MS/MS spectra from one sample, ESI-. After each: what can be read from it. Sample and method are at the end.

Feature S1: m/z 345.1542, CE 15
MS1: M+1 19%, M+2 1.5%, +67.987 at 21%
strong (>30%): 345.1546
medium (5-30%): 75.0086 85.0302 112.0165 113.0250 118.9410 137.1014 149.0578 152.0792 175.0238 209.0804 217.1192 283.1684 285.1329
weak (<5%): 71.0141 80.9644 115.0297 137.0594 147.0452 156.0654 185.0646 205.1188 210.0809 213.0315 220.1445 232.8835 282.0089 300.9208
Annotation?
The ion is C16H25O8-. A better scan would help confirm this. Elutes at 4.2 min.

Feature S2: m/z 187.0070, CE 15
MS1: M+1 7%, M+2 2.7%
strong (>30%): 107.0498 [C7H7O- (piece *Oc1ccc(C)cc1)]
medium (5-30%): 187.0085 [C7H7O4S- (precursor)]
weak (<5%): 77.0372 106.0423 108.0471 166.8673
Which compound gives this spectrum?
Likely p-Cresol sulfate, Cc1ccc(OS(=O)(=O)O)cc1 (C7H8O4S, [M-H]-). Class: Organic sulfuric acids and derivatives. A better scan would help confirm this. (p = 0.78). Elutes at 3.5 min.
Chance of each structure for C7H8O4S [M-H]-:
p-Cresol sulfate, Cc1ccc(OS(=O)(=O)O)cc1 0.78
other 0.22

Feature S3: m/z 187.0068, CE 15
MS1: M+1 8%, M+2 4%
strong (>30%): 107.0506 [C7H7O- (piece *Oc1ccc(C)cc1)]
medium (5-30%): 108.0540 108.0579 130.0311 187.0041
weak (<5%): 77.0401 79.9566
Identity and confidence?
Likely p-Cresol sulfate, Cc1ccc(OS(=O)(=O)O)cc1 (C7H8O4S, [M-H]-). Class: Organic sulfuric acids and derivatives. (p = 0.82). Elutes at 3.2 min.
Chance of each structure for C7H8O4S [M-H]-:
p-Cresol sulfate, Cc1ccc(OS(=O)(=O)O)cc1 0.82
other 0.18

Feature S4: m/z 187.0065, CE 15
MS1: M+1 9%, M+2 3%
strong (>30%): 107.0496 [C7H7O- (loss of SO3)] 123.0824
medium (5-30%): 124.0882 144.8925
Identity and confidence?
Tentative composition C7H7O4S-. (p = 0.68). Elutes at 4.2 min.
Chance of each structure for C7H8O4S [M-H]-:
p-Cresol sulfate, Cc1ccc(OS(=O)(=O)O)cc1 0.26
o-cresol sulfate, Cc1ccccc1OS(=O)(=O)O 0.04
other 0.70

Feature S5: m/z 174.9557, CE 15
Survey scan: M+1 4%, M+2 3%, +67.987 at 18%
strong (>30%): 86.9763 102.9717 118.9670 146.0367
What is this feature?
Likely inorganic or metal-containing ion. A better scan would help confirm this. (p = 0.78). Elutes at 4.4 min.

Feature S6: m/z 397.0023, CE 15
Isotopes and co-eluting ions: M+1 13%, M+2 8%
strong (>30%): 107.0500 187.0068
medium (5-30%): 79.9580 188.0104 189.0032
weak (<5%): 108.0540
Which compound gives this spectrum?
Formula candidates: C11H13N2O10S2- 0.11. Elutes at 3.0 min.

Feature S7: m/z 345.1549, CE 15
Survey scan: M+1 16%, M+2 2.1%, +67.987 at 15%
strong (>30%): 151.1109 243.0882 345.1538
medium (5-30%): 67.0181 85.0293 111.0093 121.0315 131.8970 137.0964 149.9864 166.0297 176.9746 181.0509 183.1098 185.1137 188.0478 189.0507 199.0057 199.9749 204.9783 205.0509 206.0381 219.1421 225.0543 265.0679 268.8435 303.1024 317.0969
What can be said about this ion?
Tentative composition C16H25O8-. A better scan would help confirm this. Much of the strong signal is not assigned to this ion. Elutes at 3.9 min.

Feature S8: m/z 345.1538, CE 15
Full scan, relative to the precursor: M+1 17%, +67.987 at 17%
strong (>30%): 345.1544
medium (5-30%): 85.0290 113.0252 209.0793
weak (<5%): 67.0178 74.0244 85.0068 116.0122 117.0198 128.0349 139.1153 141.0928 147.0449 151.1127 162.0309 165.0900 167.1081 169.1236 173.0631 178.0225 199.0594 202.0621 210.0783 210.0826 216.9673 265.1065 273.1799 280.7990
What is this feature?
Tentative composition C16H25O8-. A better scan would help confirm this. Elutes at 4.3 min.

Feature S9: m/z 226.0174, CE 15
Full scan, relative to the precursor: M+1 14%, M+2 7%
strong (>30%): 131.0381 146.0610 [C9H8NO- (loss of SO3)]
medium (5-30%): 66.0536 80.9710 85.0665 117.8371 132.0409 140.0469 147.0471 147.0617 150.8510 197.0592 226.0187 [C9H8NO4S- (precursor)]
Identity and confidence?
C9H8NO4S-; most likely C9H9NO4S as [M-H]-. No structure assigned. (p = 0.71). Elutes at 3.7 min.
Chance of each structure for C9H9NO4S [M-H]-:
Cn1ccc2cc(OS(=O)(=O)O)ccc21 (in silico) 0.08
Cn1cc(OS(=O)(=O)O)c2ccccc21 (in silico) 0.04
other 0.88

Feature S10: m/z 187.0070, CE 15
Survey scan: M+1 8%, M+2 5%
strong (>30%): 107.0501 [C7H7O- (loss of SO3)]
medium (5-30%): 93.0362 106.0429 108.0558
weak (<5%): 95.9530 187.0073 [C7H7O4S- (precursor)]
What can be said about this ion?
Tentatively p-Cresol sulfate, Cc1ccc(OS(=O)(=O)O)cc1 (C7H8O4S, [M-H]-). Class: Organic sulfuric acids and derivatives. (p = 0.69). Elutes at 3.4 min.
Chance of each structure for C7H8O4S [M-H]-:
p-Cresol sulfate, Cc1ccc(OS(=O)(=O)O)cc1 0.69
o-cresol sulfate, Cc1ccccc1OS(=O)(=O)O 0.05
other 0.26

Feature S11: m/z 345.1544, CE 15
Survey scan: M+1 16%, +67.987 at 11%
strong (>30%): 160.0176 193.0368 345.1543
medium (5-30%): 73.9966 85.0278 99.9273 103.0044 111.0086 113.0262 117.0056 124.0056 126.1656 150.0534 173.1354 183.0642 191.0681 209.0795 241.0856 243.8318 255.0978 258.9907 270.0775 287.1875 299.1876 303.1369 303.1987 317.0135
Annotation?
Tentative composition C16H25O8-. Elutes at 4.1 min.

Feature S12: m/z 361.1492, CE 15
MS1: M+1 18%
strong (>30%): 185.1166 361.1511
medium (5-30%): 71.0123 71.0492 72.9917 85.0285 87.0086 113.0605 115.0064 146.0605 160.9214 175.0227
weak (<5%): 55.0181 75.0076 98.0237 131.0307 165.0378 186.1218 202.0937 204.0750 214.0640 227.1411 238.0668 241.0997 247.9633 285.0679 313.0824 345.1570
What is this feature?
Tentative composition C16H25O9-. Elutes at 3.8 min.

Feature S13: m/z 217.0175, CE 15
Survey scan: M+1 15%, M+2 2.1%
strong (>30%): 137.0607 [C8H9O2- (loss of SO3)]
medium (5-30%): 122.0347 122.0383 138.0628 138.0663 147.0080 217.0181 [C8H9O5S- (precursor)]
weak (<5%): 57.8891 121.0315 147.0425
Best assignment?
C8H9O5S-; most likely C8H10O5S as [M-H]-. No structure assigned. Class: Organic sulfuric acids and derivatives. A better scan would help confirm this. (p = 0.92). Elutes at 4.3 min.
Chance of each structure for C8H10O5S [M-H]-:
(5-ethyl-2-hydroxyphenyl)oxidanesulfonic acid, CCc1ccc(O)c(OS(=O)(=O)O)c1 0.14
2-methoxy-4-methylphenol sulfate, COc1cc(C)ccc1OS(=O)(=O)O 0.07
other 0.79

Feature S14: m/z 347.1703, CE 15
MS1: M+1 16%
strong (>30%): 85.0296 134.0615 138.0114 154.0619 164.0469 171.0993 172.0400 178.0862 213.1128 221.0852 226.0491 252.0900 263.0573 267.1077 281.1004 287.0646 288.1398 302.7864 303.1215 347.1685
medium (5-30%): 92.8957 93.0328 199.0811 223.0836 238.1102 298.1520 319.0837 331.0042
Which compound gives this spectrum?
Tentative composition C16H27O8-. A better scan would help confirm this. Much of the strong signal is not assigned to this ion. Elutes at 2.6 min.

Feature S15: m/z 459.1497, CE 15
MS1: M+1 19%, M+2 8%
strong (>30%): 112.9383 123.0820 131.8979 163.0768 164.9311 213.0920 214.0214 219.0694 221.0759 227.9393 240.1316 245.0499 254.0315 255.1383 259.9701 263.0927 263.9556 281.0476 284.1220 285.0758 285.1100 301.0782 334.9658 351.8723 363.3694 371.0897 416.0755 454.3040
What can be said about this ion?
Tentative composition C20H27O12-. A better scan would help confirm this. Much of the strong signal is not assigned to this ion. Elutes at 3.5 min.

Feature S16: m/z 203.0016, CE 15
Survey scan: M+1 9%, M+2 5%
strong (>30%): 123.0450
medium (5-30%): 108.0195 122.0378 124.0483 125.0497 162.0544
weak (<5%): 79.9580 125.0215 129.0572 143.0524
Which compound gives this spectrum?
Formula candidates: C7H7O5S- 0.89. If right, neutral C7H8O5S, [M-H]-. Mass differences fit SO3 to 123.0450. Elutes at 3.1 min.

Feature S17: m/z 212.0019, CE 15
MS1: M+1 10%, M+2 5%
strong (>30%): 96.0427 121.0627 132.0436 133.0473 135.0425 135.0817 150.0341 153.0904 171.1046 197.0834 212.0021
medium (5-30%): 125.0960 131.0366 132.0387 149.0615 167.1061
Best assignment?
Tentative composition C8H6NO4S-. A better scan would help confirm this. Much of the strong signal is not assigned to this ion. Elutes at 2.7 min.

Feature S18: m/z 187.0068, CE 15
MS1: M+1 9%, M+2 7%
strong (>30%): 107.0496 [C7H7O- (loss of SO3)]
medium (5-30%): 81.9786 108.0513 144.8926 145.8890 148.0173 159.0467 172.8956
Identity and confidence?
C7H7O4S-; most likely C7H8O4S as [M-H]-. No structure assigned. (p = 0.82). Elutes at 4.0 min.
Chance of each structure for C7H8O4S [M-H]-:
p-Cresol sulfate, Cc1ccc(OS(=O)(=O)O)cc1 0.45
o-cresol sulfate, Cc1ccccc1OS(=O)(=O)O 0.04
other 0.51

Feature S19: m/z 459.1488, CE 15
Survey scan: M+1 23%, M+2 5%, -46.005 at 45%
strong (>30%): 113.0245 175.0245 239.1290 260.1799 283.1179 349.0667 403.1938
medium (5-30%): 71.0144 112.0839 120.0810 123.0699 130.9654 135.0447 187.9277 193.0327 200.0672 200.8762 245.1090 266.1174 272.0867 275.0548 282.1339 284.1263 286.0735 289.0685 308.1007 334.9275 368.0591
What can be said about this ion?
Tentative composition C20H27O12-. Elutes at 4.1 min.

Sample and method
Mass spectrometer: Waters SYNAPT G2-S
